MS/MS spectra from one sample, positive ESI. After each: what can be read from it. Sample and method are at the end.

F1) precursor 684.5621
57.070;18.9 <C4H9+>
59.050;5.0 <C3H7O+>
69.070;3.3
71.086;23.2 <C5H11+>
73.065;7.5 <C4H9O+>
83.086;4.9 <C6H11+>
85.101;16.7 <C6H13+>
87.044;6.3 <C4H7O2+>
89.060;100.0
97.101;7.3 <C7H13+>
99.117;3.1
111.117;3.8
117.091;6.9 <C6H13O2+>
133.086;52.6
177.112;16.1
311.294;10.7 <C20H39O2+>
312.297;13.4
313.300;3.3
447.346;4.6
ID: Tentatively CCCCCCCCCCCCCCCCCCOCCOCCOCCOCCOCCOCCOCCOCCOCCO or a related isomer (C36H74O10, [M+NH4]+). Class: Organooxygen compounds. Confidence 0.55. Elutes at 8.9 min.
Ranked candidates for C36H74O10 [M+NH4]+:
0.55 CCCCCCCCCCCCCCCCCCOCCOCCOCCOCCOCCOCCOCCOCCOCCO
0.45 other

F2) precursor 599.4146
57.071;18.3 <C4H9+>
59.050;44.9 <C3H7O+>
71.086;15.3 <C5H11+>
81.070;29.5 <C6H9+>
83.086;41.2 <C6H11+>
89.060;100.0
95.086;41.8 <C7H11+>
97.101;18.0 <C7H13+>
121.101;12.5
133.086;31.6
195.099;12.7
227.201;32.2 <C14H27O2+>
255.232;17.6 <C16H31O2+>
315.142;48.1
318.216;12.8
319.222;17.9
ID: Tentative composition C33H59O9+. Confidence 0.60. Elutes at 9.0 min.
Ranked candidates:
0.30 Nonoxynol-9, CCCCCCCCCc1ccc(OCCOCCOCCOCCOCCOCCOCCOCCOCCO)cc1 as [M+H-H2O]+
0.04 CCCCCCCCCCCCOCCOCCOCCOCCOCCOCCOCCOc1ccc(C=O)cc1 as [M+H]+
0.66 other

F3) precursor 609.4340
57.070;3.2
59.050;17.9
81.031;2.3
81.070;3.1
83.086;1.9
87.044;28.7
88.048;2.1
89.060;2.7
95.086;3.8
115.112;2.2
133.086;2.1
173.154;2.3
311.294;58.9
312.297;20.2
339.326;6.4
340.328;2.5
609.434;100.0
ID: Small ions: 95.086 C7H11+, 87.044 C4H7O2+, 81.070 C6H9+, 59.050 C3H7O+, 57.070 C4H9+. Elutes at 9.0 min.

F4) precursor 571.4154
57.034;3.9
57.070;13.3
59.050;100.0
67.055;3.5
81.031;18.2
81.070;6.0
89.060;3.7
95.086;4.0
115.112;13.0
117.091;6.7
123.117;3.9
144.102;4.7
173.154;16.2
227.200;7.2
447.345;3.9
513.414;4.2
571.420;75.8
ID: Small ions: 173.154 C10H21O2+, 117.091 C6H13O2+, 115.112 C7H15O+, 81.070 C6H9+, 59.050 C3H7O+, 57.070 C4H9+. Elutes at 8.9 min.

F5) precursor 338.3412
55.055;21.8 <C4H7+>
57.070;45.1 <C4H9+>
69.070;67.1 <C5H9+>
71.086;37.3 <C5H11+>
81.070;42.9 <C6H9+>
83.086;78.6 <C6H11+>
85.101;23.0 <C6H13+>
95.086;48.1 <C7H11+>
97.065;20.4 <C6H9O+>
97.101;68.2 <C7H13+>
100.076;21.5 <C5H10NO+>
109.101;32.8 <C8H13+>
111.080;20.7 <C7H11O+>
111.117;34.6 <C8H15+>
114.091;25.2 <C6H12NO+>
121.101;30.6
123.117;19.9 <C9H15+>
135.117;36.2 <C10H15+>
149.133;24.9 <C11H17+>
303.304;39.2 <C22H39+ (H2O + NH3 lost)>
321.315;43.4 <C22H41O+ (NH3 lost)>
338.342;100.0 <C22H44NO+ (precursor)>
ID: Likely formula C22H43NO ([M+H]+, ion C22H44NO+). Class: Fatty Acyls. Confidence 0.95. Elutes at 8.9 min.

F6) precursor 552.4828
57.070;22.5 <C4H9+>
69.070;4.2 <C5H9+>
71.086;26.1 <C5H11+>
73.065;5.7 <C4H9O+>
81.070;3.5
83.086;5.7 <C6H11+>
85.101;18.6 <C6H13+>
87.044;3.2
89.060;100.0
95.086;4.1 <C7H11+>
97.101;6.8 <C7H13+>
99.117;3.2
111.117;4.3 <C8H15+>
133.086;52.8
170.154;15.5 <C10H20NO+>
177.112;15.3
283.175;12.0 <C12H27O7+>
311.294;5.4
312.297;10.3
341.340;3.4
447.347;5.2
535.457;7.1 <C30H63O7+ (NH3 lost)>
ID: Tentatively CCCCCCCCCCCCCCCCCCOCCOCCOCCOCCOCCOCCO or a related isomer (C30H62O7, [M+NH4]+). Class: Organooxygen compounds. Confidence 0.66. Elutes at 9.0 min.
Ranked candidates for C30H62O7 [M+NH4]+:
0.66 CCCCCCCCCCCCCCCCCCOCCOCCOCCOCCOCCOCCO
0.34 other

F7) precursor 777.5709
57.034;8.9 <C3H5O+>
57.070;7.4 <C4H9+>
59.050;100.0 <C3H7O+>
60.053;6.1
67.055;6.7 <C5H7+>
69.070;6.3 <C5H9+>
71.086;7.4 <C5H11+>
73.065;7.2 <C4H9O+>
81.031;6.0 <C3H6NaO+>
81.070;21.8 <C6H9+>
87.044;16.9 <C4H7O2+>
89.060;32.2 <C4H9O2+>
93.070;7.3 <C7H9+>
95.086;16.5 <C7H11+>
105.071;7.5 <C8H9+>
117.091;18.5 <C6H13O2+>
121.101;8.0
131.085;6.5 <C10H11+>
133.086;19.3
199.170;7.3 <C12H23O2+>
447.345;7.5
777.574;96.3 <C40H82NaO12+ (precursor)>
ID: Tentative composition C40H82NaO12+. This ion alone may not settle the call. Confidence 0.69. Elutes at 8.9 min.

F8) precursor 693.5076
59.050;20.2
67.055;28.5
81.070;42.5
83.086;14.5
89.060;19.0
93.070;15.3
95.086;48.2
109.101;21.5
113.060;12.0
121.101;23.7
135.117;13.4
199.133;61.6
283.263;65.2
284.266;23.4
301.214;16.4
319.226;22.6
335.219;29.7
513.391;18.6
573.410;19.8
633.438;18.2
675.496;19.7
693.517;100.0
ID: Neutral losses: H2O to 675.496. Small ions: 135.117 C10H15+, 109.101 C8H13+, 95.086 C7H11+, 93.070 C7H9+, 89.060 C4H9O2+, 83.086 C6H11+, 81.070 C6H9+, 67.055 C5H7+, 59.050 C3H7O+. Elutes at 8.9 min.

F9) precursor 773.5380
57.070;22.5 <C4H9+>
59.050;15.0 <C3H7O+>
69.070;4.3 <C5H9+>
71.086;24.9 <C5H11+>
73.065;9.4 <C4H9O+>
83.086;5.0 <C6H11+>
85.101;17.3 <C6H13+>
87.044;9.2 <C4H7O2+>
89.060;100.0 <C4H9O2+>
90.063;4.9
97.101;7.4 <C7H13+>
111.117;4.5 <C8H15+>
117.091;13.2 <C6H13O2+>
133.086;48.9
134.089;3.9
177.112;13.7 <C8H17O4+>
447.346;6.0 <C26H48NaO4+>
773.539;5.3 <C40H78NaO12+ (precursor)>
ID: Tentatively CCCCCCCCCCCC(=O)OCCOCCOCCOCCOCCOCCOCCOCCOCCOC(=O)CCCCCCCCC or a related isomer (C40H78O12, [M+Na]+). This ion alone may not settle the call. Confidence 0.50. Elutes at 8.9 min.

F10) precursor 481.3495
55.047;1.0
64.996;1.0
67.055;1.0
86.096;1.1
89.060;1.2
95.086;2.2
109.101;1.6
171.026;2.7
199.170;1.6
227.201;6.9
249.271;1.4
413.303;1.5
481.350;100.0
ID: Small ions: 109.101 C8H13+, 95.086 C7H11+, 89.060 C4H9O2+, 86.096 C5H12N+, 67.055 C5H7+. Elutes at 8.9 min.

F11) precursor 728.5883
57.070;23.1 <C4H9+>
69.070;4.7 <C5H9+>
71.086;25.0 <C5H11+>
73.065;8.3 <C4H9O+>
83.086;4.9 <C6H11+>
85.101;17.9 <C6H13+>
87.044;8.6 <C4H7O2+>
89.060;100.0
97.101;7.4 <C7H13+>
111.117;4.5 <C8H15+>
117.091;7.0 <C6H13O2+>
133.086;51.7
177.112;15.1
311.294;6.5 <C20H39O2+>
312.297;6.8
447.347;5.6
ID: Tentatively CCCCCCCCCCCCCCCCCCOCCOCCOCCOCCOCCOCCOCCOCCOCCOCCO or a related isomer (C38H78O11, [M+NH4]+). Class: Organooxygen compounds. Confidence 0.69. Elutes at 8.9 min.
Ranked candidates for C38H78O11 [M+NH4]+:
0.69 CCCCCCCCCCCCCCCCCCOCCOCCOCCOCCOCCOCCOCCOCCOCCOCCO
0.31 other

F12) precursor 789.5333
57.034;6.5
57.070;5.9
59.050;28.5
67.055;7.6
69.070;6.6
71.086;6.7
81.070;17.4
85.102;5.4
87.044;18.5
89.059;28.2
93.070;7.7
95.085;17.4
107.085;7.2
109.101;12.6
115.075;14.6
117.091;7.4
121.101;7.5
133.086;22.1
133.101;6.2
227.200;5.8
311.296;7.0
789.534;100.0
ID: Small ions: 117.091 C6H13O2+, 115.075 C6H11O2+, 109.101 C8H13+, 107.085 C8H11+, 95.085 C7H11+, 93.070 C7H9+, 89.059 C4H9O2+, 87.044 C4H7O2+, 85.102 C6H13+, 81.070 C6H9+, 71.086 C5H11+, 69.070 C5H9+, 67.055 C5H7+, 59.050 C3H7O+, 57.070 C4H9+, 57.034 C3H5O+. Elutes at 8.9 min.

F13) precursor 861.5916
57.070;4.2 <C4H9+>
67.055;6.3 <C5H7+>
71.086;4.9 <C5H11+>
81.070;8.3 <C6H9+>
87.044;4.5 <C4H7O2+>
89.060;13.7 <C4H9O2+>
93.070;5.3 <C7H9+>
95.085;5.5 <C7H11+>
109.101;4.1 <C8H13+>
119.086;4.6 <C9H11+>
121.102;5.7
133.086;6.8
145.101;4.4 <C11H13+>
147.117;4.0 <C11H15+>
199.169;6.3 <C12H23O2+>
200.173;4.3
227.200;8.3 <C14H27O2+>
228.204;4.2
423.398;4.7
661.413;4.3 <C32H62NaO12+>
689.445;4.1 <C34H66NaO12+>
861.591;100.0 <C44H86NaO14+ (precursor)>
ID: Likely formula C44H86O14 ([M+Na]+, ion C44H86NaO14+). Confidence 0.72. Elutes at 8.9 min.
Ranked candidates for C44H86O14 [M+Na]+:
0.38 CCCCCCCCCCCC(=O)OCCOCCOCCOCCOCCOCCOCCOCCOCCOCCOCCOC(=O)CCCCCCCCC
0.62 other

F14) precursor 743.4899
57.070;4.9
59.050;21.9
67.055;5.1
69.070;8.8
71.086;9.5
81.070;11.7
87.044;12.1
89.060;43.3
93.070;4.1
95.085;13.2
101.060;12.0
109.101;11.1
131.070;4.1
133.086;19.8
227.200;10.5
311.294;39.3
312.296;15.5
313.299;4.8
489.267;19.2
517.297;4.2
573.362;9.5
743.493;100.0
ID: Small ions: 131.070 C6H11O3+, 109.101 C8H13+, 101.060 C5H9O2+, 95.085 C7H11+, 93.070 C7H9+, 89.060 C4H9O2+, 87.044 C4H7O2+, 81.070 C6H9+, 71.086 C5H11+, 69.070 C5H9+, 67.055 C5H7+, 59.050 C3H7O+, 57.070 C4H9+. Elutes at 9.0 min.

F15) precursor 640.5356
57.070;24.7 <C4H9+>
59.050;3.7
69.070;5.0 <C5H9+>
71.086;24.5 <C5H11+>
73.065;7.8 <C4H9O+>
83.086;5.7 <C6H11+>
85.101;17.8 <C6H13+>
87.044;5.8 <C4H7O2+>
89.060;100.0
97.101;9.6 <C7H13+>
111.117;4.5 <C8H15+>
117.091;6.7 <C6H13O2+>
133.086;53.3
177.112;14.6
311.294;16.5 <C20H39O2+>
312.297;20.2
313.301;5.3
447.348;5.2
ID: Tentatively CCCCCCCCCCCCCCCCCCOCCOCCOCCOCCOCCOCCOCCOCCO or a related isomer (C34H70O9, [M+NH4]+). Class: Organooxygen compounds. Confidence 0.60. Elutes at 9.0 min.
Ranked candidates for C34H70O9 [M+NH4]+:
0.60 CCCCCCCCCCCCCCCCCCOCCOCCOCCOCCOCCOCCOCCOCCO
0.40 other

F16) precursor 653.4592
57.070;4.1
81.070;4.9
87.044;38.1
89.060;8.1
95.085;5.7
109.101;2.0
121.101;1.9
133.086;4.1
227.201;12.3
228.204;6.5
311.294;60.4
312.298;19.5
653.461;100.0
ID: Small ions: 95.085 C7H11+, 89.060 C4H9O2+, 87.044 C4H7O2+, 81.070 C6H9+, 57.070 C4H9+. Elutes at 9.0 min.

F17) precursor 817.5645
57.034;1.4 <C3H5O+>
59.050;19.2 <C3H7O+>
71.086;1.6 <C5H11+>
81.070;3.2 <C6H9+>
85.101;1.3 <C6H13+>
87.044;2.2 <C4H7O2+>
89.060;4.2 <C4H9O2+>
95.085;1.5 <C7H11+>
103.076;1.4 <C5H11O2+>
117.091;3.7 <C6H13O2+>
131.070;9.6 <C6H11O3+>
133.086;2.1
145.101;1.4 <C11H13+>
199.169;4.1 <C12H23O2+>
200.172;2.8
227.201;2.9 <C14H27O2+>
228.204;2.8
229.207;1.8
447.350;0.8
617.388;3.3 <C30H58NaO11+>
645.419;2.8 <C32H62NaO11+>
817.565;100.0 <C42H82NaO13+ (precursor)>
ID: Tentatively CCCCCCCCCCCC(=O)OCCOCCOCCOCCOCCOCCOCCOCCOCCOCCOC(=O)CCCCCCCCC or a related isomer (C42H82O13, [M+Na]+). Confidence 0.63. Elutes at 8.9 min.
Ranked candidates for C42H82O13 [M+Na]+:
0.63 CCCCCCCCCCCC(=O)OCCOCCOCCOCCOCCOCCOCCOCCOCCOCCOC(=O)CCCCCCCCC
0.37 other

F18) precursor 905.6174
57.070;6.8 <C4H9+>
67.055;6.8 <C5H7+>
71.086;3.7 <C5H11+>
79.055;3.0 <C6H7+>
81.070;9.6 <C6H9+>
87.044;7.6 <C4H7O2+>
89.060;14.2 <C4H9O2+>
91.054;3.3 <C7H7+>
93.070;7.0 <C7H9+>
95.086;8.8 <C7H11+>
105.070;2.8 <C8H9+>
107.086;3.4 <C8H11+>
109.101;3.1 <C8H13+>
131.086;2.7 <C10H11+>
133.086;8.2
133.101;3.3
171.139;13.7 <C10H19O2+>
172.142;8.4
255.233;7.8
256.235;9.6
257.238;3.2
905.618;100.0 <C46H90NaO15+ (precursor)>
ID: Likely formula C46H90O15 ([M+Na]+, ion C46H90NaO15+). This ion alone may not settle the call. Confidence 0.90. Elutes at 8.9 min.

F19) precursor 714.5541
67.055;8.1 <C5H7+>
76.039;15.2 <C2H6NO2+>
81.070;10.4 <C6H9+>
89.060;9.9
95.085;12.0 <C7H11+>
107.085;12.1 <C8H11+>
109.101;9.9 <C8H13+>
121.101;9.5
133.101;9.2
135.117;12.4 <C10H15+>
147.117;8.8 <C11H15+>
149.133;7.3 <C11H17+>
158.081;8.4 <C7H12NO3+>
201.164;8.0 <C15H21+>
250.253;10.0 <C17H32N+>
262.253;100.0 <C18H32N+>
263.257;7.3
283.263;8.7 <C18H35O2+>
340.271;10.1
414.300;11.6
415.305;19.9 <C23H43O6+>
516.477;10.6 <C34H62NO2+>
ID: Tentatively the lipid HexCer 34:2;O3 (C40H75NO9, [M+H]+). A better scan would help confirm this. Confidence 0.59. Elutes at 9.0 min.

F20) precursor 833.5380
59.050;33.8 <C3H7O+>
67.055;7.8 <C5H7+>
69.070;7.7 <C5H9+>
71.050;8.1 <C4H7O+>
71.086;22.3 <C5H11+>
79.055;7.7 <C6H7+>
81.070;21.9 <C6H9+>
87.044;23.0 <C4H7O2+>
89.060;59.9 <C4H9O2+>
93.070;20.9 <C7H9+>
95.086;27.9 <C7H11+>
105.070;18.7 <C8H9+>
107.086;11.1 <C8H11+>
109.101;9.8 <C8H13+>
119.085;8.7 <C9H11+>
121.101;21.4
133.086;27.6
133.102;16.4
135.117;18.1 <C10H15+>
145.102;18.2 <C11H13+>
485.306;30.6
833.540;100.0 <C42H82KO13+ (precursor)>
ID: Tentative composition C42H82KO13+. This ion alone may not settle the call. Confidence 0.74. Elutes at 9.0 min.

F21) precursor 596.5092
57.070;25.8 <C4H9+>
69.070;4.9 <C5H9+>
71.086;24.6 <C5H11+>
73.065;6.3 <C4H9O+>
83.086;5.3 <C6H11+>
85.101;19.0 <C6H13+>
87.044;4.1 <C4H7O2+>
89.060;100.0
97.101;8.0 <C7H13+>
111.117;5.0 <C8H15+>
117.091;4.7 <C6H13O2+>
133.086;51.7
177.112;13.9
327.201;5.0 <C14H31O8+>
447.347;3.4
579.485;3.3
ID: Tentatively CCCCCCCCCCCCCCCCCCOCCOCCOCCOCCOCCOCCOCCO or a related isomer (C32H66O8, [M+NH4]+). Class: Organooxygen compounds. Confidence 0.51. Elutes at 9.0 min.
Ranked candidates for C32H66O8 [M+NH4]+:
0.51 CCCCCCCCCCCCCCCCCCOCCOCCOCCOCCOCCOCCOCCO
0.49 other

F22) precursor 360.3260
53.039;0.7 <C4H5+>
55.018;0.7 <C3H3O+>
55.055;2.8 <C4H7+>
67.055;2.7 <C5H7+>
69.070;2.0 <C5H9+>
70.065;1.9 <C4H8N+>
72.081;6.6 <C4H10N+>
79.054;1.3 <C6H7+>
81.034;3.3 <C5H5O+>
81.070;3.4 <C6H9+>
83.086;1.6 <C6H11+>
93.070;0.9 <C7H9+>
95.049;0.9 <C6H7O+>
95.086;3.5 <C7H11+>
97.101;0.8 <C7H13+>
98.060;10.2 <C5H8NO+>
107.085;0.9 <C8H11+>
109.101;2.2 <C8H13+>
121.101;1.3
124.076;0.7 <C7H10NO+>
140.107;0.6 <C8H14NO+>
360.326;100.0 <C24H42NO+ (precursor)>
ID: Tentatively the lipid FA 20:3 amide of pyrrolidine (C24H41NO, [M+H]+). Confidence 0.71. Elutes at 8.9 min.

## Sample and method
Organism: Homo sapiens
Instrument: Q Exactive
Study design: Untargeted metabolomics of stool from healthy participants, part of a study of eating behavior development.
Extract: ethanol-water (9:1)
Method: C18 RP-UHPLC, Q Exactive, positive mode
Material: stool
Clinical group: healthy
Data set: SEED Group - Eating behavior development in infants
